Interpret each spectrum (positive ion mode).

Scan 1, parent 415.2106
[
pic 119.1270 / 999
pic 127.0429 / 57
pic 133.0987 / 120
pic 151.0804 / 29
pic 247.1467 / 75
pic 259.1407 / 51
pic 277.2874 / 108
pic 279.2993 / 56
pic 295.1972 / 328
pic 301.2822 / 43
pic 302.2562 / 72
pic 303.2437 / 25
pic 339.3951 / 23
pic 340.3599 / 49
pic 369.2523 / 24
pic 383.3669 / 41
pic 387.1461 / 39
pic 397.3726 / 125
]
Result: Best ion formula, uncertain: C24H31O6+. This scan alone may not settle the call. Much of the strong signal is not assigned to this ion. It comes off at 687 s.

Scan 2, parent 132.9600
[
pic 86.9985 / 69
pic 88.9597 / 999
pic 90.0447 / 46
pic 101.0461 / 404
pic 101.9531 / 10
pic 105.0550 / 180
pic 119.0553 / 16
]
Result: Reads as inorganic or metal-containing ion. This scan alone may not settle the call. It comes off at 680 s.

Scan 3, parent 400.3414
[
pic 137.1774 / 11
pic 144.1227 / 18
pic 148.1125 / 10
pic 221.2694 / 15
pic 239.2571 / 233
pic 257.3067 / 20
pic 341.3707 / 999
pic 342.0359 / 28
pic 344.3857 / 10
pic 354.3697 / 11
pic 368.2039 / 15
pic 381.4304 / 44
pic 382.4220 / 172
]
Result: Best ion formula, uncertain: C23H46NO4+. This scan alone may not settle the call. Much of the strong signal is not assigned to this ion. It comes off at 689 s.

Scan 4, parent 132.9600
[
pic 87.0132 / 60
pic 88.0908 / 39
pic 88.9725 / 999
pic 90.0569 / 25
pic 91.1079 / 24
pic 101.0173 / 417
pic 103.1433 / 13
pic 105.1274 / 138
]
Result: Reads as inorganic or metal-containing ion. This scan alone may not settle the call. It comes off at 693 s.

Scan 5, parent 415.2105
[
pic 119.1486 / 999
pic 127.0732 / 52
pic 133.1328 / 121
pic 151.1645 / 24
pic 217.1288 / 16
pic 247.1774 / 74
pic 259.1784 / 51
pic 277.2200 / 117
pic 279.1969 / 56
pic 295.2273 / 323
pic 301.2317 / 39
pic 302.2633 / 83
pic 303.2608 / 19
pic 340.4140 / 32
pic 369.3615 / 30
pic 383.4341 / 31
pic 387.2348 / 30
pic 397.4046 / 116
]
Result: Best ion formula, uncertain: C22H32NaO6+. This scan alone may not settle the call. Much of the strong signal is not assigned to this ion. It comes off at 686 s.

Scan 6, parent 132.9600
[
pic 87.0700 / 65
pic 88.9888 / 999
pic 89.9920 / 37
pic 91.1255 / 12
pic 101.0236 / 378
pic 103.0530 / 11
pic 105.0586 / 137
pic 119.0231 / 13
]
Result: Reads as inorganic or metal-containing ion. This scan alone may not settle the call. It comes off at 692 s.

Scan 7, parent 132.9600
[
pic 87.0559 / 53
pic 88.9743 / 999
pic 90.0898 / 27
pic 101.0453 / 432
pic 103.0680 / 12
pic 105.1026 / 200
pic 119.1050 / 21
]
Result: Reads as inorganic or metal-containing ion. This scan alone may not settle the call. It comes off at 685 s.

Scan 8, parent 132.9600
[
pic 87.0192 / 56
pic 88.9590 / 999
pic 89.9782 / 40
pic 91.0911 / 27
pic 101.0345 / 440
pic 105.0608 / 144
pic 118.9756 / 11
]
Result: Reads as inorganic or metal-containing ion. This scan alone may not settle the call. It comes off at 690 s.

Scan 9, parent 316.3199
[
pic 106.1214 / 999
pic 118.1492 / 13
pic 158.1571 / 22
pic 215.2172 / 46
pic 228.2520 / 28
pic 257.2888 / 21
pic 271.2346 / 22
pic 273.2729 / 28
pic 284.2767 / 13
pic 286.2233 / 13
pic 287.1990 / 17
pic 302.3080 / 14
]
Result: Best ion formula, uncertain: C19H42NO2+. This scan alone may not settle the call. Much of the strong signal is not assigned to this ion. It comes off at 682 s.

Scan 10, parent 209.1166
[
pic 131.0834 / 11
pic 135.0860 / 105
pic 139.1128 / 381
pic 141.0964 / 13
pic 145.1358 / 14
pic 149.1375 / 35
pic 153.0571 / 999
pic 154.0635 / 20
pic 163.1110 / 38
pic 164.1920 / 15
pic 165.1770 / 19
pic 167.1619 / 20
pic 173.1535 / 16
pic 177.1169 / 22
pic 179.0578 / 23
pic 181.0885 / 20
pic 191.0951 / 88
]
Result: Ion formula C12H17O3+; adduct and structure open. This scan alone may not settle the call. Much of the strong signal is not assigned to this ion. It comes off at 693 s.

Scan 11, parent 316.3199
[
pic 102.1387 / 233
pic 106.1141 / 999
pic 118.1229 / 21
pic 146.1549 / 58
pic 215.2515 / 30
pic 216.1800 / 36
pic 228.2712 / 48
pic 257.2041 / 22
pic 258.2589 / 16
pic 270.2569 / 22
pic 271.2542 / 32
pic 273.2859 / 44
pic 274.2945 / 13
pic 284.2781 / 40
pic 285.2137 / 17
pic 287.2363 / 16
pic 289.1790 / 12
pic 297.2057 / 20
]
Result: Best ion formula, uncertain: C19H42NO2+. This scan alone may not settle the call. Much of the strong signal is not assigned to this ion. It comes off at 683 s.

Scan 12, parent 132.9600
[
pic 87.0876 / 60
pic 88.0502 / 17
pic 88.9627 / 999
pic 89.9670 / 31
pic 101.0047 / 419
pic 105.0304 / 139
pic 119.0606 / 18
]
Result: Reads as inorganic or metal-containing ion. This scan alone may not settle the call. It comes off at 691 s.

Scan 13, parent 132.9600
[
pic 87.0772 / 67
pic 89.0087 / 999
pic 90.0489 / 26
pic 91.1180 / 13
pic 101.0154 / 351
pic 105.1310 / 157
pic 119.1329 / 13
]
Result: Reads as inorganic or metal-containing ion. This scan alone may not settle the call. It comes off at 684 s.

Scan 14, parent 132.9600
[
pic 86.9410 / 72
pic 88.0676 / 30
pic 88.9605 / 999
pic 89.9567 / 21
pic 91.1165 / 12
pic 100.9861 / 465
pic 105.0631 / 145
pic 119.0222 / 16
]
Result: Reads as inorganic or metal-containing ion. This scan alone may not settle the call. It comes off at 688 s.

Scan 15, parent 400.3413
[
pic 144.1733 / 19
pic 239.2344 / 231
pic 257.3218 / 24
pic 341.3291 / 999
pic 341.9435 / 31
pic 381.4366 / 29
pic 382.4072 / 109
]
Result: Best ion formula, uncertain: C23H46NO4+. This scan alone may not settle the call. It comes off at 687 s.

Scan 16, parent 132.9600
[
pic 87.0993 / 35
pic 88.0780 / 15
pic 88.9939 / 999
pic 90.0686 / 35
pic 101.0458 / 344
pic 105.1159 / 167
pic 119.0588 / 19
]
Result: Reads as inorganic or metal-containing ion. This scan alone may not settle the call. It comes off at 689 s.

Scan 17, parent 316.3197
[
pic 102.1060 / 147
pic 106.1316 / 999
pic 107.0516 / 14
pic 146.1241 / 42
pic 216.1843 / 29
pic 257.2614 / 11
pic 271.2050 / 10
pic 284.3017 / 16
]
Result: Best ion formula, uncertain: C19H42NO2+. This scan alone may not settle the call. Much of the strong signal is not assigned to this ion. It comes off at 680 s.

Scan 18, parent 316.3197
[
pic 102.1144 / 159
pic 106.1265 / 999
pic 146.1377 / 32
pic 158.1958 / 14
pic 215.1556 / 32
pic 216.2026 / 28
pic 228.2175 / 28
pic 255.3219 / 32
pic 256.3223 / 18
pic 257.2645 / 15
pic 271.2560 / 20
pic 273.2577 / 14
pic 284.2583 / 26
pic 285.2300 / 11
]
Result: Best ion formula, uncertain: C19H42NO2+. This scan alone may not settle the call. Much of the strong signal is not assigned to this ion. It comes off at 681 s.

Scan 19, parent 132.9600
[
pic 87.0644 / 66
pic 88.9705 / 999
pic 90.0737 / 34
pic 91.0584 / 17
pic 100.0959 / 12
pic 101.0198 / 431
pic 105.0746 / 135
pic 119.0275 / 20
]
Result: Reads as inorganic or metal-containing ion. This scan alone may not settle the call. It comes off at 688 s.

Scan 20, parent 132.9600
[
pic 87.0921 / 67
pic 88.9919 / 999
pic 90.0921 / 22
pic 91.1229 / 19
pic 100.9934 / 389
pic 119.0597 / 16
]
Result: Reads as inorganic or metal-containing ion. This scan alone may not settle the call. It comes off at 687 s.

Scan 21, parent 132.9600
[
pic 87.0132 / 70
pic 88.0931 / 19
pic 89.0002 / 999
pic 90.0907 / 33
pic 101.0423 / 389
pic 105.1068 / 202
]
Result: Reads as inorganic or metal-containing ion. This scan alone may not settle the call. It comes off at 682 s.

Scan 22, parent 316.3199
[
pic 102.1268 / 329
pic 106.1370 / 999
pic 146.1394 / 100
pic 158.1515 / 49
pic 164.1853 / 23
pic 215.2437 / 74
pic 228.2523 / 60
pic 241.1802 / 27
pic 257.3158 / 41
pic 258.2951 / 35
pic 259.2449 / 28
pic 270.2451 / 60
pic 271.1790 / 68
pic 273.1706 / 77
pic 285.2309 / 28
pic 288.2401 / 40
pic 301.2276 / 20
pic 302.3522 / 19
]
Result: Best ion formula, uncertain: C19H42NO2+. This scan alone may not settle the call. Much of the strong signal is not assigned to this ion. It comes off at 684 s.

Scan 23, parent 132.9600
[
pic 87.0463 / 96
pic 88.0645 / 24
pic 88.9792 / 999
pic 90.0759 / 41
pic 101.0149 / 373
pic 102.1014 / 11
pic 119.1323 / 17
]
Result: Reads as inorganic or metal-containing ion. This scan alone may not settle the call. It comes off at 686 s.

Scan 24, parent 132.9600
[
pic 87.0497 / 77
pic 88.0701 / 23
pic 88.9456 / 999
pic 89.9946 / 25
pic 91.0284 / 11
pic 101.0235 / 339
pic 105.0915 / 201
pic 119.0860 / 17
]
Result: Reads as inorganic or metal-containing ion. This scan alone may not settle the call. It comes off at 681 s.

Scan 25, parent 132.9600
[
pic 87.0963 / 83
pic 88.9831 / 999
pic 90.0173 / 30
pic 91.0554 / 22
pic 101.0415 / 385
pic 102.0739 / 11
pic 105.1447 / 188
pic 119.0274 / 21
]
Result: Reads as inorganic or metal-containing ion. This scan alone may not settle the call. It comes off at 683 s.

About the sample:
Organism or sample type: Homo sapiens
Instrument: LTQ Orbitrap Velos (Thermo Scientific)
Preparation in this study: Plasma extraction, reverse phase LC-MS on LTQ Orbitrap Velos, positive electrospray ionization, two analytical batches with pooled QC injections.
Material: maternal plasma
Study: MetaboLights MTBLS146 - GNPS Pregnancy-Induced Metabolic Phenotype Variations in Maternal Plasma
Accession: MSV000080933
